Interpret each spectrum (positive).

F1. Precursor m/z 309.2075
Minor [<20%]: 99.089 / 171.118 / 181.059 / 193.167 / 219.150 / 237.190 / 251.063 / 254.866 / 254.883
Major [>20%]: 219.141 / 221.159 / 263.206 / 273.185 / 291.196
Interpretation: Unknown. Elutes at 19.6 min.

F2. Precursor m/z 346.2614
Minor [<20%]: 149.097 / 171.098 / 207.141 / 213.114 / 229.202 / 247.206 [C17H27O+ (CH9NO4 lost)] / 271.150 / 275.219 / 305.058 / 310.249 / 311.217 / 329.201
Major [>20%]: 275.204 [C18H27O2+ (H9NO3 lost)] / 293.211 [C18H29O3+ (2 H2O + NH3 lost)]
Interpretation: Likely formula C18H32O5 ([M+NH4]+, ion C18H36NO5+). A better scan would help confirm this. Estimated probability 0.76. Elutes at 19.6 min.

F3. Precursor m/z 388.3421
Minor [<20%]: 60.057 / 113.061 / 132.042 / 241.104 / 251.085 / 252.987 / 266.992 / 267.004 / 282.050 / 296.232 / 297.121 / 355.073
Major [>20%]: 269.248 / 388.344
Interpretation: Tentative formulas, best first: C22H46NO4+ 0.21. Elutes at 19.6 min.

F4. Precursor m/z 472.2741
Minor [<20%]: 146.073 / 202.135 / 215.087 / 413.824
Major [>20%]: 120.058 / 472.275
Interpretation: Tentative formulas, best first: C20H42NO11+ 0.24. Elutes at 19.6 min.

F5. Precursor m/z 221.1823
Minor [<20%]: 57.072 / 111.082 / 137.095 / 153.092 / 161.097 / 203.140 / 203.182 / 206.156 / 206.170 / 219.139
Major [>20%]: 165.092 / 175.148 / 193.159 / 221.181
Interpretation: Unassigned. Elutes at 19.7 min.

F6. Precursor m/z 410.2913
Minor [<20%]: 56.050 [C3H6N+] / 58.067 / 100.076 [C5H10NO+] / 123.113 / 138.127 [C9H16N+] / 142.123 [C8H16NO+] / 156.140 [C9H18NO+] / 174.147 / 195.133 / 270.168 / 270.186 / 310.204 [C17H28NO4+] / 334.204
Major [>20%]: 410.290 [C23H40NO5+ (precursor)]
Interpretation: Best ion formula, uncertain: C23H40NO5+. Estimated probability 0.58. Elutes at 19.8 min.

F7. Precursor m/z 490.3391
Minor [<20%]: 89.059 / 121.070 / 147.088 [C4H11N4O2+] / 165.092 [C10H13O2+] / 177.109 / 279.184 / 279.205 [C11H27N4O4+] / 315.180
Major [>20%]: 133.086 / 191.143 [C13H19O+] / 235.162 / 403.237 [C21H31N4O4+ (C5H13N lost)] / 473.312 [C26H41N4O4+ (NH3 lost)] / 490.338 [C26H44N5O4+ (precursor)]
Interpretation: Best ion formula, uncertain: C26H44N5O4+. Estimated probability 0.64. Elutes at 19.8 min.

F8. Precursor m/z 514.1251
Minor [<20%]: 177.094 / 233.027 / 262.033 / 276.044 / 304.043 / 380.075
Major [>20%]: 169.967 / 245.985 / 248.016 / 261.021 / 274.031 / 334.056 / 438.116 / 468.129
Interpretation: Tentative formulas, best first: C22H25N3NaO8S+ 0.12. Elutes at 19.9 min.

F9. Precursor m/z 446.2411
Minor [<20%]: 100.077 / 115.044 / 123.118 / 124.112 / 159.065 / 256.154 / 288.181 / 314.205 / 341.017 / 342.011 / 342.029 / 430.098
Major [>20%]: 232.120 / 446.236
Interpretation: Fragments with one fitting formula: 124.112 C8H14N+, 123.118 C9H15+. Elutes at 20.1 min.

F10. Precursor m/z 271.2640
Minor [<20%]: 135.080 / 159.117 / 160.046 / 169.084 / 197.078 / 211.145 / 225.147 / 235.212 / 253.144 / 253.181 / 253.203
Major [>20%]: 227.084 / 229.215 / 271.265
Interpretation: Best ion formula, uncertain: C17H35O2+. Elutes at 20.2 min.

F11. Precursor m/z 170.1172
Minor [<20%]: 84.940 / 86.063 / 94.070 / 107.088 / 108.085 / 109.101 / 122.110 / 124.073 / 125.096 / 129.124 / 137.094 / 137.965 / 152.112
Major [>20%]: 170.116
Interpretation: Precursor loses CH3NO to 125.096. Fragments with one fitting formula: 109.101 C8H13+. Elutes at 20.2 min.

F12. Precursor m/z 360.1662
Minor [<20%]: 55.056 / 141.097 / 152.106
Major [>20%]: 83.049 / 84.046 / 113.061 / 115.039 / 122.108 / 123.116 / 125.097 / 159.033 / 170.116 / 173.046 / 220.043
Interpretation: Fragments with one fitting formula: 115.039 C5H7O3+, 84.046 C4H6NO+. Possible markers: 84.046 (glutamate or glutamine fragment). Elutes at 20.2 min.

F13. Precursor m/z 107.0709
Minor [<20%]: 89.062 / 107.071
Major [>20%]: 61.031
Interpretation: Best ion formula, uncertain: C4H11O3+. A better scan would help confirm this. Some main peaks are unassigned, so the spectrum may be mixed. Elutes at 20.3 min.

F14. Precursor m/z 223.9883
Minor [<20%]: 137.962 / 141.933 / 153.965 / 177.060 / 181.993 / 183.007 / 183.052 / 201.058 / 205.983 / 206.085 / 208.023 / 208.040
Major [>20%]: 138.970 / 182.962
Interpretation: Likely inorganic or metal-containing ion. Estimated probability 0.80. Elutes at 20.3 min.

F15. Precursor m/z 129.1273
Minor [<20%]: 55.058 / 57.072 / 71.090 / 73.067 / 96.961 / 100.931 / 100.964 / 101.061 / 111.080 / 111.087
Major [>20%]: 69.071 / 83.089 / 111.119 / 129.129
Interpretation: Best ion formula, uncertain: C8H17O+. May be an in-source fragment. Elutes at 20.4 min.

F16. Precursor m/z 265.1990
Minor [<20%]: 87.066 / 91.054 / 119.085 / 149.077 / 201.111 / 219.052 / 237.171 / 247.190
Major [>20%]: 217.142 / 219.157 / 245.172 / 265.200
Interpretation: Precursor loses H2O to 247.190, C2H6O to 219.157. Elutes at 20.4 min.

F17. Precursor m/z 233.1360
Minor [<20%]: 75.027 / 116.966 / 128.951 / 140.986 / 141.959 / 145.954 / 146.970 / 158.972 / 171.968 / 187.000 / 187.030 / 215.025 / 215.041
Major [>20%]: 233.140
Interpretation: No confident match or formula. Elutes at 20.4 min.

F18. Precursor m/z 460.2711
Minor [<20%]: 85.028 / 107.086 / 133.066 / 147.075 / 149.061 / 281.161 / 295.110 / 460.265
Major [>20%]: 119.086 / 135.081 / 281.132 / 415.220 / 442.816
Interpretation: Fragments with one fitting formula: 119.086 C9H11+, 107.086 C8H11+, 85.028 C4H5O2+. Elutes at 20.4 min.

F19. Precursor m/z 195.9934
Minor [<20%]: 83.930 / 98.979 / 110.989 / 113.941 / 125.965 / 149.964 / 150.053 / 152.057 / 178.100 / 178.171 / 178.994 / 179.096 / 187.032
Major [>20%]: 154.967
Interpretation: Likely inorganic or metal-containing ion. Estimated probability 0.80. Elutes at 20.5 min.

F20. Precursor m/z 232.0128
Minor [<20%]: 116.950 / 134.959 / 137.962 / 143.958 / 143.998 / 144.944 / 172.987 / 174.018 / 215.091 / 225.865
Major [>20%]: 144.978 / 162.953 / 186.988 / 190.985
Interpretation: Likely inorganic or metal-containing ion. Estimated probability 0.80. Elutes at 20.5 min.

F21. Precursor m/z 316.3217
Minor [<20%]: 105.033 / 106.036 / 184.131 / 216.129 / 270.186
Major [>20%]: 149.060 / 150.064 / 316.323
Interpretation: The ion is C19H42NO2+. Elutes at 20.5 min.

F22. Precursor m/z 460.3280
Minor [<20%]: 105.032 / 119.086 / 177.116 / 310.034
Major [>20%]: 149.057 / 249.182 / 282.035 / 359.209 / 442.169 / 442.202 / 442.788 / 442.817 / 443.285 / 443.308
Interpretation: Fragments with one fitting formula: 119.086 C9H11+. Elutes at 20.6 min.

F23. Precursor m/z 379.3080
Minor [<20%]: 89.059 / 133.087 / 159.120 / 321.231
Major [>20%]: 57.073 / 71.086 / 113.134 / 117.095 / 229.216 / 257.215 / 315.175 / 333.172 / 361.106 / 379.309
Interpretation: Fragments with one fitting formula: 89.059 C4H9O2+, 71.086 C5H11+. Elutes at 20.6 min.

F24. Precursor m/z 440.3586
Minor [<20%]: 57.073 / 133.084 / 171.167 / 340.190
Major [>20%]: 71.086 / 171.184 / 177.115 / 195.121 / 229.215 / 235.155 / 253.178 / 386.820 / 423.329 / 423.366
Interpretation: Best ion formula, uncertain: C22H50NO7+. Elutes at 20.6 min.

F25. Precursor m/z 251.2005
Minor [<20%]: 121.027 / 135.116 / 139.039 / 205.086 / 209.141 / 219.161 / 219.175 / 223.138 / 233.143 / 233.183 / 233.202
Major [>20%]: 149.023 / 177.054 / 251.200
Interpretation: The ion is C16H27O2+. Another ion of the same compound would help confirm this. Some main peaks are unassigned, so the spectrum may be mixed. Elutes at 20.6 min.

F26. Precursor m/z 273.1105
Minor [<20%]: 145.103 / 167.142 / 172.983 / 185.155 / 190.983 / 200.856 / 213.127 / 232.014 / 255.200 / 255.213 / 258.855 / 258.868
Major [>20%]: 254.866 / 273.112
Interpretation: The ion is C14H18NaO4+. Another ion of the same compound would help confirm this. Elutes at 20.6 min.

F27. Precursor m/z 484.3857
Minor [<20%]: 113.132 [C8H17+]
Major [>20%]: 57.073 / 71.088 / 133.087 [C6H13O3+] / 171.175 [C11H23O+] / 221.139 [C10H21O5+] / 229.222 / 239.150 [C10H23O6+] / 279.179 / 297.191 [C13H29O7+] / 337.232 / 467.343 / 467.373 / 484.387 [C24H54NO8+ (precursor)]
Interpretation: Likely formula C24H50O8 ([M+NH4]+, ion C24H54NO8+). Estimated probability 0.79. Elutes at 20.6 min.
Candidates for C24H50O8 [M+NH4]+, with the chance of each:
CCCCCCCCCCOCCOCCOCCOCCOCCOCCOCCO, p=0.46
CCCCCCCCCCC(O)COCCOCCOCCOCCOCCOCCO, p=0.09
none of these, p=0.45

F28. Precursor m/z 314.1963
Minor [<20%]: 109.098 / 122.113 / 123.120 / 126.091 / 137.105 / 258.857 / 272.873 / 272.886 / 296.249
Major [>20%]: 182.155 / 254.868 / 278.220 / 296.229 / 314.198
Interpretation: Precursor loses HCl to 278.220, C5H8O4 to 182.155. Elutes at 20.7 min.

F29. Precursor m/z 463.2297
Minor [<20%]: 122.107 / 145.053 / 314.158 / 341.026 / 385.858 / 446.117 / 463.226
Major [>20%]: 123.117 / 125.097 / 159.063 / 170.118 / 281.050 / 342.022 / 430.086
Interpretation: Fragments with one fitting formula: 123.117 C9H15+. Elutes at 20.7 min.

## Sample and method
Mass spectrometer: TripleTOF 5600
Study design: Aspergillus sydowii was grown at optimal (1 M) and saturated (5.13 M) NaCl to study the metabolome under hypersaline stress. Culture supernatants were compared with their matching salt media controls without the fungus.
Sample metadata: material: culture medium; method: TripleTOF 5600+ positive, Phenyl-Hexyl nanoLC; run type: medium control; treatment: 5.13 M NaCl
Project: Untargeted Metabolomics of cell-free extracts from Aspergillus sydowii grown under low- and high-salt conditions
